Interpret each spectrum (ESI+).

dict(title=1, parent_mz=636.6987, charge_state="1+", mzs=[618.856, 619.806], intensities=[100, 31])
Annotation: Likely inorganic or metal-containing ion. A better scan would help confirm this. Confidence 0.78. RT 28.5 min.

dict(title=2, parent_mz=773.7357, charge_state="1+", mzs=[95.085, 97.101, 109.101, 111.116, 121.101, 123.116, 125.132, 135.116, 137.132, 149.132, 151.147, 177.164, 405.352, 773.747], intensities=[73, 100, 70, 62, 21, 45, 16, 15, 24, 10, 13, 9, 13, 34], assignment=["C7H11+", "C7H13+", "C8H13+", "C8H15+", "C9H13+", "C9H15+", "C9H17+", "C10H15+", "C10H17+", "C11H17+", "C11H19+", "C13H21+", "C30H45+", ""])
Annotation: Best ion formula, uncertain: C51H97O4+. Confidence 0.68. RT 28.5 min.

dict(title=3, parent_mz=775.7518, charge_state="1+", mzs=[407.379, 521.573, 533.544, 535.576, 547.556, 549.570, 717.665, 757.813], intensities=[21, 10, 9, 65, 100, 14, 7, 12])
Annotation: Best ion formula, uncertain: C51H99O4+. Another ion of the same compound would help confirm this. Much of the strong signal is not assigned to this ion. RT 29.1 min.

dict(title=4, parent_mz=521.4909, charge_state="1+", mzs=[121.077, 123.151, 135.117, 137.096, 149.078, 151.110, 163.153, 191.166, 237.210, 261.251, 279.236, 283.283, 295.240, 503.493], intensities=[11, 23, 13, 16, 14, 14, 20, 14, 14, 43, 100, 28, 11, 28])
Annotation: Small ions: 137.096 C9H13O+, 135.117 C10H15+. RT 28.7 min.

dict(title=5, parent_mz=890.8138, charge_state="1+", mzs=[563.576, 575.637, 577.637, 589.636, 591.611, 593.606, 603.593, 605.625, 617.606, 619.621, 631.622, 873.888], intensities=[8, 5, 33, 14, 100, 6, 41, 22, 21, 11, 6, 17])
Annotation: Ion formula C56H108NO6+; adduct and structure open. A better scan would help confirm this. RT 28.7 min.

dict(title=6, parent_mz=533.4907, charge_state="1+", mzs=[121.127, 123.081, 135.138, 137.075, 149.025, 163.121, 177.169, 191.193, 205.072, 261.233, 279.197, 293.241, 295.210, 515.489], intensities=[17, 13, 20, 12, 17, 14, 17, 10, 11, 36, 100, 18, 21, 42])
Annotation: Best ion formula, uncertain: C35H65O3+. A better scan would help confirm this. Much of the strong signal is not assigned to this ion. RT 28.5 min.

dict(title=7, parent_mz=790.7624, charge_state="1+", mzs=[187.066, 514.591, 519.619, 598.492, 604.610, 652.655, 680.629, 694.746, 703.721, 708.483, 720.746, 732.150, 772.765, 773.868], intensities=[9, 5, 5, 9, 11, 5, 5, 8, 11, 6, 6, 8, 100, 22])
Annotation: Best ion formula, uncertain: C51H100NO4+. A better scan would help confirm this. RT 28.5 min.

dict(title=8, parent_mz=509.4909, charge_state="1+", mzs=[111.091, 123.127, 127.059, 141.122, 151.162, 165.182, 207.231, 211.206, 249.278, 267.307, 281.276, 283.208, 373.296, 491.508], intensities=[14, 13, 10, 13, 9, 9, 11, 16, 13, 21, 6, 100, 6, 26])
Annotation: Small ions: 111.091 C6H11N2+. RT 29.1 min.

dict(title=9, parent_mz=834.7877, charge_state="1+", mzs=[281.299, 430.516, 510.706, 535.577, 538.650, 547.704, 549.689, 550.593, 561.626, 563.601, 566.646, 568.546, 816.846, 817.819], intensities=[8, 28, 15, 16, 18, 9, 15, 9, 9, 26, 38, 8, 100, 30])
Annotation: Best ion formula, uncertain: C53H104NO5+. RT 28.8 min.

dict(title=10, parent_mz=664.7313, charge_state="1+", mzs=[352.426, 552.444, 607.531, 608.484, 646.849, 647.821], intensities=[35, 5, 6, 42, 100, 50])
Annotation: Likely inorganic or metal-containing ion. A better scan would help confirm this. Confidence 0.78. RT 29.2 min.

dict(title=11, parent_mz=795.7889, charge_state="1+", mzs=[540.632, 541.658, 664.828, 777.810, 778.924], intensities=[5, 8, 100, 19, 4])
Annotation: Best ion formula, uncertain: C50H103N2O4+. Another ion of the same compound would help confirm this. RT 29.3 min.

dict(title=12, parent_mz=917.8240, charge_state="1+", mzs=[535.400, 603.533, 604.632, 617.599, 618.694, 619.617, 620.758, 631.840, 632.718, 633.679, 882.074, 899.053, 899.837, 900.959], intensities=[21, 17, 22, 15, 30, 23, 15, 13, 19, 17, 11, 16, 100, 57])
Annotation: Best ion formula, uncertain: C57H109N2O6+. Another ion of the same compound would help confirm this. RT 28.4 min.

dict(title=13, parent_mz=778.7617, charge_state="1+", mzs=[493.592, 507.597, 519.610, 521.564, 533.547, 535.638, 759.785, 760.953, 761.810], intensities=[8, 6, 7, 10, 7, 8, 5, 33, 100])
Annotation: Best ion formula, uncertain: C50H100NO4+. A better scan would help confirm this. Much of the strong signal is not assigned to this ion. RT 28.9 min.

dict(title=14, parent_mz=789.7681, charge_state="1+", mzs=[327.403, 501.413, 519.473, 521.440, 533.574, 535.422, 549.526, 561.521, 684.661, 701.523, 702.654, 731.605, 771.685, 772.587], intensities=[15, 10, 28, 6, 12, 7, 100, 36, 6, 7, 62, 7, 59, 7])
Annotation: Best ion formula, uncertain: C52H101O4+. Another ion of the same compound would help confirm this. RT 29.4 min.

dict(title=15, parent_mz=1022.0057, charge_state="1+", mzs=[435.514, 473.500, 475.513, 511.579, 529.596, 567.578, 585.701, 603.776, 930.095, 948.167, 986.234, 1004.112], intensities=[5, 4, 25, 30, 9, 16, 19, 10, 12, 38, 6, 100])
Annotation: Best ion formula, uncertain: C66H133O6+. A better scan would help confirm this. Much of the strong signal is not assigned to this ion. RT 28.9 min.

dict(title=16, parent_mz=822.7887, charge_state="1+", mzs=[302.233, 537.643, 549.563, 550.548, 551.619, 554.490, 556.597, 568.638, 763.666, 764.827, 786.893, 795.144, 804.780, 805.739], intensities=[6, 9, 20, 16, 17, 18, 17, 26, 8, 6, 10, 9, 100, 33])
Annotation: Ion formula C52H104NO5+; adduct and structure open. RT 29.0 min.

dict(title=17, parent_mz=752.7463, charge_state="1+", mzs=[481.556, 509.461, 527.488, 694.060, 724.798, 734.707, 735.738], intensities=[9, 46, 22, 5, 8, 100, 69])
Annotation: Best ion formula, uncertain: C48H98NO4+. A better scan would help confirm this. RT 28.7 min.

dict(title=18, parent_mz=761.7351, charge_state="1+", mzs=[299.258, 519.571, 521.491, 533.522, 703.666, 743.751], intensities=[4, 6, 100, 45, 11, 6], assignment=["C18H35O3+", "", "C34H65O3+", "", "", ""])
Annotation: Best ion formula, uncertain: C50H97O4+. RT 28.7 min.

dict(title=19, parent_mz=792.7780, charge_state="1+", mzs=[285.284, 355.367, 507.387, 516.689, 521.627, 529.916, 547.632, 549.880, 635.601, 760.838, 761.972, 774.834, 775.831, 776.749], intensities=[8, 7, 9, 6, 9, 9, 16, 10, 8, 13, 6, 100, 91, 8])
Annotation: Best ion formula, uncertain: C51H102NO4+. A better scan would help confirm this. RT 29.1 min.

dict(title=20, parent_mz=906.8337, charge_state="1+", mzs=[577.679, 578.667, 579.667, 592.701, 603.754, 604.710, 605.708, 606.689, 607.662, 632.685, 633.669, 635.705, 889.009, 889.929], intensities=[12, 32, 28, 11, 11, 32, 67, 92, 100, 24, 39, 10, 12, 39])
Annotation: Best ion formula, uncertain: C57H110NO6+. The selected precursor is its M+2 isotope peak. RT 29.0 min.

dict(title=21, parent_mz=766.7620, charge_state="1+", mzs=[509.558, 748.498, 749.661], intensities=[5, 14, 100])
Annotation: Best ion formula, uncertain: C49H100NO4+. A better scan would help confirm this. Much of the strong signal is not assigned to this ion. RT 29.1 min.

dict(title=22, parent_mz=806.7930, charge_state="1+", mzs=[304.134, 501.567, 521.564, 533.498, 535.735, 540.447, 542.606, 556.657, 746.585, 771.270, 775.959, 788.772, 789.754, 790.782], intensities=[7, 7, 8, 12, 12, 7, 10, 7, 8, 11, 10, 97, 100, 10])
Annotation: Best ion formula, uncertain: C52H104NO4+. RT 29.4 min.

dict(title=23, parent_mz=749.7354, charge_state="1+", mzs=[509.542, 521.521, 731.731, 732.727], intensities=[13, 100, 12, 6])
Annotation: Best ion formula, uncertain: C49H97O4+. A better scan would help confirm this. Much of the strong signal is not assigned to this ion. RT 29.1 min.

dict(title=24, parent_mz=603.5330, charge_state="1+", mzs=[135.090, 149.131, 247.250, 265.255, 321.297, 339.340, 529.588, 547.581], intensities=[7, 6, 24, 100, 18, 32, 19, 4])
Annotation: Best ion formula, uncertain: C39H71O4+. Much of the strong signal is not assigned to this ion. RT 28.4 min.

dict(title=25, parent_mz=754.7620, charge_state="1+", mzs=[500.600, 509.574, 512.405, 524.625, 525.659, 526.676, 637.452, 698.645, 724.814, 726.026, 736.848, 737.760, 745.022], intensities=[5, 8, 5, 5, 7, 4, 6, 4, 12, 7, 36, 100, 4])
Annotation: Best ion formula, uncertain: C48H100NO4+. A better scan would help confirm this. Confidence 0.70. RT 29.4 min.

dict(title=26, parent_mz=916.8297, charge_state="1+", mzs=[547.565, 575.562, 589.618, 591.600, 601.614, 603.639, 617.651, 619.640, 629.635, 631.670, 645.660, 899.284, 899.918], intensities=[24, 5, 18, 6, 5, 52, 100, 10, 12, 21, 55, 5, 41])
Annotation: Best ion formula, uncertain: C58H110NO6+. A better scan would help confirm this. RT 28.6 min.

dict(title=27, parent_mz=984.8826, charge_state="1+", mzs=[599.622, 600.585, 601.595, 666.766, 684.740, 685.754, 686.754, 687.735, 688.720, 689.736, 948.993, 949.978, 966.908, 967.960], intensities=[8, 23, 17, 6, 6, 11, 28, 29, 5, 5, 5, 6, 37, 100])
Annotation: Best ion formula, uncertain: C63H116NO6+. The selected precursor is its M+2 isotope peak. RT 29.1 min.

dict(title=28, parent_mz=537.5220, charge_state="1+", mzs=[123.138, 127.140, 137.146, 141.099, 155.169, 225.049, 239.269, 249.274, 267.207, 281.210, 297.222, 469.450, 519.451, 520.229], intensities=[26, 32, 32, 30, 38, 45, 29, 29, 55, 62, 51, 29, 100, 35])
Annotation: Best ion formula, uncertain: C35H69O3+. A better scan would help confirm this. RT 28.9 min.

dict(title=29, parent_mz=928.8277, charge_state="1+", mzs=[601.626, 603.641, 607.656, 629.647, 631.634, 657.653, 893.941, 911.866], intensities=[45, 27, 4, 100, 37, 7, 7, 74], assignment=["C42H81O+", "C42H83O+", "", "", "C43H83O2+", "C45H85O2+", "", ""])
Annotation: Best ion formula, uncertain: C59H110NO6+. Confidence 0.85. RT 28.4 min.

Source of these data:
Source given for the study: soil microbial community
Mass spectrometer: LTQ Orbitrap Velos Pro
Study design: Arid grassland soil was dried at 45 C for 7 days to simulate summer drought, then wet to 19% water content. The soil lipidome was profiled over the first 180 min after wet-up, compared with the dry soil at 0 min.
Sample metadata: method: LC-MS/MS positive mode, reversed-phase lipidomics; time: 180 min after wet-up; treatment: rewetting with water to 19% gravimetric water; material: arid grassland soil
Data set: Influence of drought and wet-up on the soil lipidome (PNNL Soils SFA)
Keywords: soil lipidomics, drought, wet-up
